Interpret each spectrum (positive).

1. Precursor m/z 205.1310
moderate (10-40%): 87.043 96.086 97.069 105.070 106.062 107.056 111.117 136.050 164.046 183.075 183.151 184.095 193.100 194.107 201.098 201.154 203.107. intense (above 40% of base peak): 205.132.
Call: Ion formula C10H18N2NaO+; adduct and structure open. This ion alone may not settle the call. Some main peaks are unassigned, so the spectrum may be mixed. Observed at 4.5 min.

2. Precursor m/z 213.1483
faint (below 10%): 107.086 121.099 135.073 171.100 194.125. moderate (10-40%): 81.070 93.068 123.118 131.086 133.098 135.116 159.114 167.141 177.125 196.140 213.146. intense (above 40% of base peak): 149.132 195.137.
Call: Ion C12H21O3+, likely [M+H]+ of C12H20O3; structure open. This scan alone may not settle the call. Estimated probability 0.77. Observed at 4.4 min.
Fragment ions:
- m/z 81.070 C6H9+
- m/z 107.086 C8H11+
- m/z 131.086 C10H11+
- m/z 135.116 C10H15+
- m/z 149.132 C11H17+
- m/z 195.137 C12H19O2+

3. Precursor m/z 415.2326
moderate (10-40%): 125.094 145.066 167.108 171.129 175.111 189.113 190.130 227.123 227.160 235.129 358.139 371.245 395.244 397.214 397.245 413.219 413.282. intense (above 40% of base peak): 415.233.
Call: Ion formula C21H35O8+; adduct and structure open. This ion alone may not settle the call. Some main peaks are unassigned, so the spectrum may be mixed. Observed at 4.6 min.

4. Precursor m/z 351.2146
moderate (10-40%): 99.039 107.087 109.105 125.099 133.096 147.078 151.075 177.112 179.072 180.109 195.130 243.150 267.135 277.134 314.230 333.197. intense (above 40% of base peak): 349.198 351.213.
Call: No annotation. Observed at 4.6 min.

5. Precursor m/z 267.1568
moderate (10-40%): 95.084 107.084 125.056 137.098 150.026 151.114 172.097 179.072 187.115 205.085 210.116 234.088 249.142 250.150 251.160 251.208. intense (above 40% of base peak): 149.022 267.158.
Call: Ion formula probably C13H24NaO4+. This scan alone may not settle the call. Some main peaks are unassigned, so the spectrum may be mixed. Observed at 4.6 min.

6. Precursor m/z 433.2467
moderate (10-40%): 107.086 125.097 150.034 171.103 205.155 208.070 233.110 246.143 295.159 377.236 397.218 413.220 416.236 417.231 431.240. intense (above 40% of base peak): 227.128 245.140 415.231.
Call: Ion formula C21H37O9+; adduct and structure open. This scan alone may not settle the call. Observed at 4.5 min.

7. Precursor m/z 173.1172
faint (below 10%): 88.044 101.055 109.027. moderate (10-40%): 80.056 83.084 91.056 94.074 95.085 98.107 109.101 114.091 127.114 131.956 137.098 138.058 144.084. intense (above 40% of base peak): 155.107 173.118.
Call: Ion C9H17O3+, likely [M+H]+ of C9H16O3; structure open. Estimated probability 0.81. Observed at 4.5 min.
Fragment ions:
- m/z 83.084 C6H11+
- m/z 95.085 C7H11+
- m/z 109.101 C8H13+
- m/z 155.107 C9H15O2+
- m/z 173.118 C9H17O3+ (precursor)
Structure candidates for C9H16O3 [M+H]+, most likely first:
- 0.11 3-(2-hydroxypropyl)-4,5-dimethyloxolan-2-one, CC(O)CC1C(=O)OC(C)C1C
- 0.04 FA 9:1+1O, O=CCCCCCCCC(=O)O
- 0.03 3-butyl-3-hydroxy-5-methyloxolan-2-one, CCCCC1(O)CC(C)OC1=O
- 0.82 none of these

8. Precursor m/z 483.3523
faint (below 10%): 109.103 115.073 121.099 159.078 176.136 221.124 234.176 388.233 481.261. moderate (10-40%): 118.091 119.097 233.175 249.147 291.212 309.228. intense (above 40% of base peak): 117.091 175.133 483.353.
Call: Likely PPG (8), CC(O)COC(C)COC(C)COC(C)COC(C)COC(C)COC(C)COC(C)CO (C24H50O9, [M+H]+). Estimated probability 0.85. Observed at 4.7 min.
Fragment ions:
- m/z 117.091 C6H13O2+
- m/z 175.133 C9H19O3+
- m/z 233.175 C12H25O4+
- m/z 249.147 C15H21O3+
- m/z 309.228 C15H33O6+
- m/z 483.353 C24H51O9+ (precursor)
Structure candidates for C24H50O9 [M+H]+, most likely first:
- 0.85 PPG (8), CC(O)COC(C)COC(C)COC(C)COC(C)COC(C)COC(C)COC(C)CO
- 0.04 CC(O)COC(C)COC(C)COC(C)COCC(C)OCC(C)OCC(C)OCC(C)O
- 0.11 none of these

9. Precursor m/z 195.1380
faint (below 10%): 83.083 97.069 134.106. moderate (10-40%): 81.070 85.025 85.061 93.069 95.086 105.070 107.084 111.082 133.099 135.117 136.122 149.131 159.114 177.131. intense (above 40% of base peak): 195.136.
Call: Losses from the precursor: CH2O2 to 149.131, C2H4O2 to 135.117. Low-mass fragments fit 135.117 C10H15+, 105.070 C8H9+, 95.086 C7H11+, 81.070 C6H9+. Observed at 4.4 min.

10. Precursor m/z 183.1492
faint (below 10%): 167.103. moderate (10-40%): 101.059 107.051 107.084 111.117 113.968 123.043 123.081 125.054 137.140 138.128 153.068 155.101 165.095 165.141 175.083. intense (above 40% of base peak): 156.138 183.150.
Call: Ion C10H19N2O+, likely [M+H]+ of C10H18N2O; structure open. Observed at 4.6 min.

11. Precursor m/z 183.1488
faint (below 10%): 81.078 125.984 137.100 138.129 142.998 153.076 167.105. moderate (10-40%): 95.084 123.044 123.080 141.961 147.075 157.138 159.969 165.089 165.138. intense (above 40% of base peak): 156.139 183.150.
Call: Ion C10H19N2O+, likely [M+H]+ of C10H18N2O; structure open. This scan alone may not settle the call. Estimated probability 0.79. Observed at 4.5 min.
Fragment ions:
- m/z 123.080 C8H11O+
- m/z 138.129 C9H16N+
- m/z 156.139 C9H18NO+
- m/z 165.138 C10H17N2+
- m/z 183.150 C10H19N2O+ (precursor)

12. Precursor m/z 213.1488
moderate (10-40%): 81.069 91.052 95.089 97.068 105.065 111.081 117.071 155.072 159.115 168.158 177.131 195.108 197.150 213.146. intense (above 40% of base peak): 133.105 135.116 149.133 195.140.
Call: Ion formula C12H21O3+; adduct and structure open. Observed at 4.5 min.

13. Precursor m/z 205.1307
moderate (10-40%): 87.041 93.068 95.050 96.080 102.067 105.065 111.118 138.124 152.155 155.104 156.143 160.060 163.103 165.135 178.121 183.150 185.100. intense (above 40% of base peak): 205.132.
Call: Ion formula probably C10H18N2NaO+. This ion alone may not settle the call. Some main peaks are unassigned, so the spectrum may be mixed. Observed at 4.5 min.

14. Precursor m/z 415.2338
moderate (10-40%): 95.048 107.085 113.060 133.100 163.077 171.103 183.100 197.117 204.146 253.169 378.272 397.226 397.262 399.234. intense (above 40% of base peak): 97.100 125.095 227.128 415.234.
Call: Ion formula C21H35O8+; adduct and structure open. This ion alone may not settle the call. Observed at 4.6 min.

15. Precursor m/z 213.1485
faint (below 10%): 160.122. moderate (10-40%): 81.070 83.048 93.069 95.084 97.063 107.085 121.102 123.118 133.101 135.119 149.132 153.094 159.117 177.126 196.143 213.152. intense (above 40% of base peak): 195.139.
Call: Ion C12H21O3+, likely [M+H]+ of C12H20O3; structure open. Estimated probability 0.79. Observed at 4.5 min.
Fragment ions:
- m/z 81.070 C6H9+
- m/z 83.048 C5H7O+
- m/z 93.069 C7H9+
- m/z 107.085 C8H11+
- m/z 121.102 C9H13+
- m/z 133.101 C10H13+
- m/z 149.132 C11H17+
- m/z 159.117 C12H15+
- m/z 195.139 C12H19O2+
Structure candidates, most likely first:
- 0.17 Dodecanedioic acid, O=C(O)CCCCCCCCCCC(=O)O as [M+H-H2O]+
- 0.05 oxacyclotridecane-2,9-dione, O=C1CCCCCCC(=O)OCCCC1 as [M+H]+
- 0.78 none of these

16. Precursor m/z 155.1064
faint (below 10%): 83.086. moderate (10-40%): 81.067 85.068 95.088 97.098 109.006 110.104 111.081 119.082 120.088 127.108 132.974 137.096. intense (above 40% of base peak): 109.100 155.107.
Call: Ion formula C9H15O2+; adduct and structure open. This scan alone may not settle the call. Observed at 4.4 min.

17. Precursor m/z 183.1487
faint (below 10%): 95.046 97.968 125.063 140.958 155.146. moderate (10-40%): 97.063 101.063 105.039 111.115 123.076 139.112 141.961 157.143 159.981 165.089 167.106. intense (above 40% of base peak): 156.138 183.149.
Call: Ion formula C10H19N2O+; adduct and structure open. This scan alone may not settle the call. Observed at 4.6 min.

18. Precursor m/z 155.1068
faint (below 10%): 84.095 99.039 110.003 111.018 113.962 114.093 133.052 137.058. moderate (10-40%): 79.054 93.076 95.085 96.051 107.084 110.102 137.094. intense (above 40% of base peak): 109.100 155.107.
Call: Ion C9H15O2+, likely [M+H]+ of C9H14O2; structure open. Estimated probability 0.75. Observed at 4.6 min.
Fragment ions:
- m/z 79.054 C6H7+
- m/z 95.085 C7H11+
- m/z 107.084 C8H11+
- m/z 109.100 C8H13+
- m/z 155.107 C9H15O2+ (precursor)

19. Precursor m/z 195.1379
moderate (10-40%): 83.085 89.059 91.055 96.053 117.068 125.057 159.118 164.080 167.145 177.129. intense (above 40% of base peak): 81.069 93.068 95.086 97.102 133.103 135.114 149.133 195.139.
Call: Ion formula C12H19O2+; adduct and structure open. Observed at 4.5 min.

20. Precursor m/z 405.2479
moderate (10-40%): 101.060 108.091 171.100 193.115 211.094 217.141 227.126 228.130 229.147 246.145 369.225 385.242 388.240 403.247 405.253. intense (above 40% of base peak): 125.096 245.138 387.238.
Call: Ion formula C20H37O8+; adduct and structure open. This scan alone may not settle the call. Observed at 4.5 min.

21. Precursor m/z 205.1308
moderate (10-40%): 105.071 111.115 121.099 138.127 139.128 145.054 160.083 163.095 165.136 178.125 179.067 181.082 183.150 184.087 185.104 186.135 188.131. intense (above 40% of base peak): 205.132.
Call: Ion formula probably C10H18N2NaO+. This ion alone may not settle the call. Some main peaks are unassigned, so the spectrum may be mixed. Observed at 4.6 min.

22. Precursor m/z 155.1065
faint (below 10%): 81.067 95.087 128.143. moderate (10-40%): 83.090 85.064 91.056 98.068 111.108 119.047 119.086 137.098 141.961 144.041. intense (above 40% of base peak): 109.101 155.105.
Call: Ion C9H15O2+, likely [M+H]+ of C9H14O2; structure open. Observed at 4.5 min.

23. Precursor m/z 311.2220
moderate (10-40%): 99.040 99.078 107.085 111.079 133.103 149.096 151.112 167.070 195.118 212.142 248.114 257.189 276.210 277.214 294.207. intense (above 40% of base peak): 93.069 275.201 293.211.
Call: Ion C18H31O4+, likely [M+H]+ of C18H30O4; structure open. Observed at 4.6 min.

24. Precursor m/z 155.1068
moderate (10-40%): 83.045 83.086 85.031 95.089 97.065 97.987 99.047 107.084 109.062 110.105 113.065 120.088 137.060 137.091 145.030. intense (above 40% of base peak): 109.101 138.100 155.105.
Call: Ion formula C9H15O2+; adduct and structure open. Some main peaks are unassigned, so the spectrum may be mixed. Observed at 4.5 min.

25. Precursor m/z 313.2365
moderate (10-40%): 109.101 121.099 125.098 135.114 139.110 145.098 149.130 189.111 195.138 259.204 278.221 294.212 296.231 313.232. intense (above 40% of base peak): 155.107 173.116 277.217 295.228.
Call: Ion formula probably C18H33O4+. Estimated probability 0.85. Observed at 4.5 min.
Fragment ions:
- m/z 109.101 C8H13+
- m/z 155.107 C9H15O2+
- m/z 173.116 C9H17O3+
- m/z 189.111 C9H17O4+
- m/z 195.138 C12H19O2+
- m/z 277.217 C18H29O2+
- m/z 295.228 C18H31O3+

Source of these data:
Listed for the study as a whole: Homo sapiens, environmental samples
Mass spectrometer: maXis
Preparation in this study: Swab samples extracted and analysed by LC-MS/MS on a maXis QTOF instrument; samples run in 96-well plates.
This injection: material: house wall surface
Dataset: Amazon skin and environmental samples
Accession: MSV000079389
